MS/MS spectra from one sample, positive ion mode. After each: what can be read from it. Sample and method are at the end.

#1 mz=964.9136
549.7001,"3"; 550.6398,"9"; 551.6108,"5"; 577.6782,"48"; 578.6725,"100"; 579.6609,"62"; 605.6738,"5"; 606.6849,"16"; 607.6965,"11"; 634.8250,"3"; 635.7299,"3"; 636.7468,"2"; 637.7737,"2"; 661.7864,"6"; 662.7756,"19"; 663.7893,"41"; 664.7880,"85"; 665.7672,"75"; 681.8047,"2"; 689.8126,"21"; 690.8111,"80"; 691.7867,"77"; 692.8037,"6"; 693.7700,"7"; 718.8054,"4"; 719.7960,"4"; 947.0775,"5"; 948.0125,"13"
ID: Best ion formula, uncertain: C61H120NO6+. The selected precursor is its M+2 isotope peak. RT = 73.9 min

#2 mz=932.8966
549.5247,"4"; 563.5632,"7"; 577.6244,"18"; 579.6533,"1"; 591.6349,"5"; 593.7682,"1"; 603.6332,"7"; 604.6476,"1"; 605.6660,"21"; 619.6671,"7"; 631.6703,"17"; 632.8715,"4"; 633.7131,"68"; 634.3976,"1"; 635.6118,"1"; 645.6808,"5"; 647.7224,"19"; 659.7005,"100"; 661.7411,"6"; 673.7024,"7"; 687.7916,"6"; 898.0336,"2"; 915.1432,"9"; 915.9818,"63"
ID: Best ion formula, uncertain: C60H118NO5+. This scan alone may not settle the call. RT = 73.9 min

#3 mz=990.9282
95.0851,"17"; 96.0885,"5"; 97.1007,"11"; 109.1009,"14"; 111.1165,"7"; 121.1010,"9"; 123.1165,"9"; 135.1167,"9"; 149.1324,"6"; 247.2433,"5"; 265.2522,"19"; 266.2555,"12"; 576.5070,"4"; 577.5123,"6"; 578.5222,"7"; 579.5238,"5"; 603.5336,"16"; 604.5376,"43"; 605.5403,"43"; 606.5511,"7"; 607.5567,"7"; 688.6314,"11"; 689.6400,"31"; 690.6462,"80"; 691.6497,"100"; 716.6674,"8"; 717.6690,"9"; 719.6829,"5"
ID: Low-mass fragments fit 109.1009 C8H13+, 97.1007 C7H13+, 95.0851 C7H11+. No confident formula. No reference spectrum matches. RT = 73.9 min

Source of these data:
Species: Homo sapiens
Mass spectrometer: LTQ Orbitrap Velos
Material: Calu-3 2B4 cells
Treatment: icMERS-CoV infection
Method: lipidomics, positive mode
Time: 7 hours
Study: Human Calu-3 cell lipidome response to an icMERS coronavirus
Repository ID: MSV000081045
